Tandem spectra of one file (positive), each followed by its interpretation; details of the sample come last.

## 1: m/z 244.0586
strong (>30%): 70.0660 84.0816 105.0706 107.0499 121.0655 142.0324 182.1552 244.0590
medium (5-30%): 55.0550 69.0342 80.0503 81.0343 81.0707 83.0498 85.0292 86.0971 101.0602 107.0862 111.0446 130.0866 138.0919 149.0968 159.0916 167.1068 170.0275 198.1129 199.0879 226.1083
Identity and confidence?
Formula candidates: C6H15NO7P+ 0.54. Assuming C6H15NO7P+: main product ions: 111.0446 C6H7O2+, 101.0602 C5H9O2+, 85.0292 C4H5O2+, 83.0498 C5H7O+, 81.0707 C6H9+, 81.0343 C5H5O+, 69.0342 C4H5O+, 55.0550 C4H7+. RT = 361 s

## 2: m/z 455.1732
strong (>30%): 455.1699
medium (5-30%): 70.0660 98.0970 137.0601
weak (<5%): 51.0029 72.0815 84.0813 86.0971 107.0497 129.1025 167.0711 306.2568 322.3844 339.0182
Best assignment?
By mass alone: 129.1025 C6H13N2O+, 107.0497 C7H7O+, 98.0970 C6H12N+, 86.0971 C5H12N+, 84.0813 C5H10N+, 72.0815 C4H10N+, 70.0660 C4H8N+. Commonly read as 86.0971 (leucine or isoleucine immonium), 84.0813 (lysine or pipecolate immonium), 70.0660 (proline immonium), though other structures fit. RT = 362 s

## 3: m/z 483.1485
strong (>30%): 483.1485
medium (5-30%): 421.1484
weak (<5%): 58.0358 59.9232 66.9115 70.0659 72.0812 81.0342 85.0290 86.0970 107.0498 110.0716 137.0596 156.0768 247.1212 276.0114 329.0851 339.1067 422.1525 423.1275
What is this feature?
By mass alone: 110.0716 C5H8N3+, 107.0498 C7H7O+, 86.0970 C5H12N+, 85.0290 C4H5O2+, 81.0342 C5H5O+, 72.0812 C4H10N+, 70.0659 C4H8N+. Commonly read as 70.0659 (proline immonium), though other structures fit. RT = 362 s

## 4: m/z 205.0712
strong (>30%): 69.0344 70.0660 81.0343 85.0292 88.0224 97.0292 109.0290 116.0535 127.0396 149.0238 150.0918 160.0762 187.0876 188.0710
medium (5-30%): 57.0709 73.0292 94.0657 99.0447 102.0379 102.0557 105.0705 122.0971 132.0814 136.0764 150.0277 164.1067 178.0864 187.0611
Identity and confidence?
Precursor loses H2O to 187.0611, C5H8O4 to 73.0292. By mass alone: 150.0918 C9H12NO+, 136.0764 C8H10NO+, 127.0396 C6H7O3+, 102.0557 C4H8NO2+, 99.0447 C5H7O2+, 97.0292 C5H5O2+, 94.0657 C6H8N+, 85.0292 C4H5O2+, 81.0343 C5H5O+, 73.0292 C3H5O2+, 70.0660 C4H8N+, 69.0344 C4H5O+. Commonly read as 136.0764 (tyrosine immonium), 70.0660 (proline immonium), though other structures fit. RT = 363 s

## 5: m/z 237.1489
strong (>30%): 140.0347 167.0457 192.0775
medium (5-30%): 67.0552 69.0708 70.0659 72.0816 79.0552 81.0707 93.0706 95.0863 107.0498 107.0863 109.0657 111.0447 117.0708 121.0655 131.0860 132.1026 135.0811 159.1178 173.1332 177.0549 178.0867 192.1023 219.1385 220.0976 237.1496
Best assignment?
Tentative composition C14H21O3+. RT = 365 s

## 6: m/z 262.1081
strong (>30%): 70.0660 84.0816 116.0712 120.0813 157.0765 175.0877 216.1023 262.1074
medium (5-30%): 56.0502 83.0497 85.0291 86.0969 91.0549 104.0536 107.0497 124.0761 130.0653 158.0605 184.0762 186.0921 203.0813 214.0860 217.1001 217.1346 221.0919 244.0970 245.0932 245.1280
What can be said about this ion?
Tentative composition C14H16NO4+. Confidence 0.75. RT = 361 s.
Annotated peaks: 56.0502 C3H6N+; 70.0660 C4H8N+; 83.0497 C5H7O+; 84.0816 C5H10N+; 85.0291 C4H5O2+; 91.0549 C7H7+; 107.0497 C7H7O+; 116.0712 C5H10NO2+; 120.0813 C8H10N+; 124.0761 C7H10NO+; 130.0653 C9H8N+; 158.0605 C10H8NO+; 184.0762 C12H10NO+ loss of C2H6O3; 186.0921 C12H12NO+ loss of C2H4O3; 216.1023 C13H14NO2+ loss of CH2O2; 262.1074 C14H16NO4+ (precursor)

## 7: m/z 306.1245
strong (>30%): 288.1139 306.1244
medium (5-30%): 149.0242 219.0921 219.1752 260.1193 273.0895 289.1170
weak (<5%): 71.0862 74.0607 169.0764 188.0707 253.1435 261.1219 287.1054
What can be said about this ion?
Likely formula C18H15N3O2 ([M+H]+, ion C18H16N3O2+). Confidence 0.81. RT = 364 s.
Annotated peaks: 219.0921 C15H11N2+ loss of C3H5NO2; 260.1193 C17H14N3+ loss of CH2O2; 288.1139 C18H14N3O+ loss of H2O; 306.1244 C18H16N3O2+ (precursor)

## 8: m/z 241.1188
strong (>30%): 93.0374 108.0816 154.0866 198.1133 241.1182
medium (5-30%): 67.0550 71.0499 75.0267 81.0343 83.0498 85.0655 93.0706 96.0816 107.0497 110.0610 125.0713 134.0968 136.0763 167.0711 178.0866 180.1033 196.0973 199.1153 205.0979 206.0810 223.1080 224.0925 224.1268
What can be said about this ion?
Tentative composition C11H17N2O4+. Confidence 0.79. RT = 362 s.
Annotated peaks: 67.0550 C5H7+; 71.0499 C4H7O+; 81.0343 C5H5O+; 83.0498 C5H7O+; 85.0655 C5H9O+; 93.0706 C7H9+; 96.0816 C6H10N+; 107.0497 C7H7O+; 108.0816 C7H10N+; 110.0610 C6H8NO+; 125.0713 C6H9N2O+; 134.0968 C9H12N+; 136.0763 C8H10NO+; 154.0866 C8H12NO2+ loss of C3H5NO2; 167.0711 C9H11O3+ loss of C2H6N2O; 178.0866 C10H12NO2+ loss of CH5NO2; 180.1033 C10H14NO2+ loss of CH3NO2; 196.0973 C10H14NO3+ loss of CH3NO; 198.1133 C10H16NO3+ loss of HNCO; 205.0979 C11H13N2O2+ loss of 2 H2O; 223.1080 C11H15N2O3+ loss of H2O; 224.0925 C11H14NO4+ loss of NH3; 241.1182 C11H17N2O4+ (precursor)

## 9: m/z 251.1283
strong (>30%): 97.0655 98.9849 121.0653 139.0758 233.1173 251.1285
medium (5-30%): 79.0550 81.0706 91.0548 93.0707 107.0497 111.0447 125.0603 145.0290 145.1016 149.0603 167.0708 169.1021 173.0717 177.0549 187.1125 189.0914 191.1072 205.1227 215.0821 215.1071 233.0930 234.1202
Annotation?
The ion is C14H19O4+. Confidence 0.99. RT = 364 s.
Annotated peaks: 79.0550 C6H7+; 81.0706 C6H9+; 91.0548 C7H7+; 93.0707 C7H9+; 97.0655 C6H9O+; 107.0497 C7H7O+; 111.0447 C6H7O2+; 121.0653 C8H9O+; 125.0603 C7H9O2+; 139.0758 C8H11O2+; 145.1016 C11H13+; 149.0603 C9H9O2+; 167.0708 C9H11O3+ loss of C5H8O; 169.1021 C13H13+ loss of CH6O4; 177.0549 C10H9O3+ loss of C4H10O; 187.1125 C13H15O+ loss of CH2O2 + H2O; 189.0914 C12H13O2+ loss of C2H6O2; 191.1072 C12H15O2+ loss of C2H4O2; 205.1227 C13H17O2+ loss of CH2O2; 215.1071 C14H15O2+ loss of 2 H2O; 251.1285 C14H19O4+ (precursor)

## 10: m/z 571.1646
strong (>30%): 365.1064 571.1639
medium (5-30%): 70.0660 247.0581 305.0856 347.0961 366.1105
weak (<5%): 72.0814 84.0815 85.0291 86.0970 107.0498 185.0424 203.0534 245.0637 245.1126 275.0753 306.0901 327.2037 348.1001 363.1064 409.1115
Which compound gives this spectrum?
Precursor loses C12H20O10 to 247.0581. By mass alone: 86.0970 C5H12N+, 85.0291 C4H5O2+, 72.0814 C4H10N+, 70.0660 C4H8N+. Commonly read as 70.0660 (proline immonium), though other structures fit. RT = 362 s

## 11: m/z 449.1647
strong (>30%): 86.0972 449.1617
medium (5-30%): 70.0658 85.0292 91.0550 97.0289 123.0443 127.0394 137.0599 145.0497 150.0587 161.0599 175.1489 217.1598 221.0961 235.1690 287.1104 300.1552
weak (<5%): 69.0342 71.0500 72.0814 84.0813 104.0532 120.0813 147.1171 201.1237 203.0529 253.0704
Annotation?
By mass alone: 127.0394 C6H7O3+, 123.0443 C7H7O2+, 120.0813 C8H10N+, 97.0289 C5H5O2+, 91.0550 C7H7+, 86.0972 C5H12N+, 85.0292 C4H5O2+, 84.0813 C5H10N+, 72.0814 C4H10N+, 71.0500 C4H7O+, 70.0658 C4H8N+, 69.0342 C4H5O+. Commonly read as 91.0550 (benzyl or tropylium), 86.0972 (leucine or isoleucine immonium), 70.0658 (proline immonium), though other structures fit. RT = 359 s

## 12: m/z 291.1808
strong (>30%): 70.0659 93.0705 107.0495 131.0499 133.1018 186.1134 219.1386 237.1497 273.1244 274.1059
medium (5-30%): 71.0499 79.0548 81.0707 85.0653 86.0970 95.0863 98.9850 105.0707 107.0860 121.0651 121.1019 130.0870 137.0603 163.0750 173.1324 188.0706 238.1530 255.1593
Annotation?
Precursor loses 2 H2O to 255.1593, 3 H2O to 237.1497. By mass alone: 130.0870 C6H12NO2+, 95.0863 C7H11+, 86.0970 C5H12N+, 85.0653 C5H9O+, 81.0707 C6H9+, 79.0548 C6H7+, 71.0499 C4H7O+, 70.0659 C4H8N+. Commonly read as 86.0970 (leucine or isoleucine immonium), 70.0659 (proline immonium), though other structures fit. RT = 364 s

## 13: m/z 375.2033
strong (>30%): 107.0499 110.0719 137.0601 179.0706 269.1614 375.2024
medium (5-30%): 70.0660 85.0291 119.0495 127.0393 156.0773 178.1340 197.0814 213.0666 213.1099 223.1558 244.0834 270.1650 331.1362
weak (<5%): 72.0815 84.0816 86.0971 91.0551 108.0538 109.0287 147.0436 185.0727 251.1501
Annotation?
Tentative composition C19H27N4O4+. Confidence 0.61. RT = 358 s.
Annotated peaks: 70.0660 C4H8N+; 85.0291 C4H5O2+; 86.0971 C5H12N+; 107.0499 C7H7O+; 110.0719 C5H8N3+; 119.0495 C8H7O+; 127.0393 C6H7O3+; 137.0601 C8H9O2+; 156.0773 C6H10N3O2+; 178.1340 C10H16N3+; 179.0706 C10H11O3+; 185.0727 C11H9N2O+; 197.0814 C10H13O4+; 213.0666 C12H9N2O2+; 223.1558 C11H19N4O+; 269.1614 C12H21N4O3+; 375.2024 C19H27N4O4+ (precursor)

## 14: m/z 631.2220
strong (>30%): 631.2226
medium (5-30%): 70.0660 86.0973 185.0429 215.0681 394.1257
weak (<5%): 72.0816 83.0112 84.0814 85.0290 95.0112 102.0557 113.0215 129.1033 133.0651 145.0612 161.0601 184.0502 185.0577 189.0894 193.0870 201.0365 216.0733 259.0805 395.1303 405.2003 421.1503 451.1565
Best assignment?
By mass alone: 145.0612 C5H9N2O3+, 133.0651 C9H9O+, 129.1033 C6H13N2O+, 102.0557 C4H8NO2+, 86.0973 C5H12N+, 85.0290 C4H5O2+, 84.0814 C5H10N+, 72.0816 C4H10N+, 70.0660 C4H8N+. Commonly read as 86.0973 (leucine or isoleucine immonium), 70.0660 (proline immonium), though other structures fit. RT = 364 s

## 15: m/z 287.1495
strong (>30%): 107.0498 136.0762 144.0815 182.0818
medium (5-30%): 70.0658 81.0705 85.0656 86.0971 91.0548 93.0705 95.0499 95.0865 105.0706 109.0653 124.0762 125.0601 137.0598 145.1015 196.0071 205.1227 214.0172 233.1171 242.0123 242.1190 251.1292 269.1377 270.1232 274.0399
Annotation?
Precursor loses NH3 to 270.1232, 2 H2O to 251.1292. By mass alone: 144.0815 C10H10N+, 136.0762 C8H10NO+, 125.0601 C7H9O2+, 124.0762 C7H10NO+, 109.0653 C7H9O+, 107.0498 C7H7O+, 105.0706 C8H9+, 95.0865 C7H11+, 95.0499 C6H7O+, 93.0705 C7H9+, 91.0548 C7H7+, 86.0971 C5H12N+, 85.0656 C5H9O+, 81.0705 C6H9+, 70.0658 C4H8N+. Commonly read as 136.0762 (tyrosine immonium), 91.0548 (benzyl or tropylium), 86.0971 (leucine or isoleucine immonium), though other structures fit. RT = 361 s

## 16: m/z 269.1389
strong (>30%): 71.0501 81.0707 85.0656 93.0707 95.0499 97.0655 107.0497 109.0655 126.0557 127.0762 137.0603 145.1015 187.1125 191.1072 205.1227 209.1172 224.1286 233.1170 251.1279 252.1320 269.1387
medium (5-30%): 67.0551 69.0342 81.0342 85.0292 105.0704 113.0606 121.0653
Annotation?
The ion is C14H21O5+. Confidence 1.00. RT = 361 s.
Annotated peaks: 67.0551 C5H7+; 69.0342 C4H5O+; 71.0501 C4H7O+; 81.0342 C5H5O+; 81.0707 C6H9+; 85.0292 C4H5O2+; 85.0656 C5H9O+; 93.0707 C7H9+; 95.0499 C6H7O+; 97.0655 C6H9O+; 105.0704 C8H9+; 107.0497 C7H7O+; 109.0655 C7H9O+; 113.0606 C6H9O2+; 121.0653 C8H9O+; 127.0762 C7H11O2+; 137.0603 C8H9O2+; 145.1015 C11H13+; 187.1125 C13H15O+ loss of CH6O4; 191.1072 C12H15O2+ loss of C2H6O3; 205.1227 C13H17O2+ loss of CH2O2 + H2O; 269.1387 C14H21O5+ (precursor)

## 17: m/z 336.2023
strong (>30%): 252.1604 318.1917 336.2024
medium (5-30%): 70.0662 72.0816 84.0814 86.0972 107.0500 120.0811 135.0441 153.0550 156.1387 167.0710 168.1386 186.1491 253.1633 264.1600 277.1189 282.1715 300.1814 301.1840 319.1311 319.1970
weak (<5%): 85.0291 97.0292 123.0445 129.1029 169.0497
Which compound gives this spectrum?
Likely formula C15H29NO7 ([M+H]+, ion C15H30NO7+). Confidence 0.95. RT = 362 s.
Annotated peaks: 70.0662 C4H8N+; 72.0816 C4H10N+; 84.0814 C5H10N+; 86.0972 C5H12N+; 97.0292 C5H5O2+; 107.0500 C7H7O+; 120.0811 C8H10N+; 135.0441 C8H7O2+; 153.0550 C8H9O3+; 156.1387 C9H18NO+; 167.0710 C9H11O3+; 168.1386 C10H18NO+; 186.1491 C10H20NO2+; 252.1604 C14H22NO3+ loss of CH8O4; 264.1600 C15H22NO3+ loss of H8O4; 282.1715 C15H24NO4+ loss of 3 H2O; 300.1814 C15H26NO5+ loss of 2 H2O; 336.2024 C15H30NO7+ (precursor)

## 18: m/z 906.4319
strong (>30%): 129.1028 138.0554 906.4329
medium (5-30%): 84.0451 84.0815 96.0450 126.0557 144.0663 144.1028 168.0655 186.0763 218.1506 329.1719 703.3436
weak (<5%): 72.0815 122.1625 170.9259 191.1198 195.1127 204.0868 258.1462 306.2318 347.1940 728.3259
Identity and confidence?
By mass alone: 144.1028 C7H14NO2+, 144.0663 C6H10NO3+, 138.0554 C7H8NO2+, 129.1028 C6H13N2O+, 126.0557 C6H8NO2+, 96.0450 C5H6NO+, 84.0815 C5H10N+, 84.0451 C4H6NO+, 72.0815 C4H10N+. Commonly read as 84.0815 (lysine or pipecolate immonium), 84.0451 (glutamate or glutamine fragment), though other structures fit. RT = 359 s

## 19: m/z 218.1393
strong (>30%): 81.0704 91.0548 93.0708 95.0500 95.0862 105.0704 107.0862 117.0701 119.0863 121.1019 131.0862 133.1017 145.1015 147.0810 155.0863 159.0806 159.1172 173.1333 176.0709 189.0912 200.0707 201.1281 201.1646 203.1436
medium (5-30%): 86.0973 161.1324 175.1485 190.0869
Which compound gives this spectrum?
The ion is C10H20NO4+. This scan alone may not settle the call. RT = 364 s

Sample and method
Organism or sample type: Cyrtopodium glutiniferum
Mass spectrometer: Q Exactive Plus
Preparation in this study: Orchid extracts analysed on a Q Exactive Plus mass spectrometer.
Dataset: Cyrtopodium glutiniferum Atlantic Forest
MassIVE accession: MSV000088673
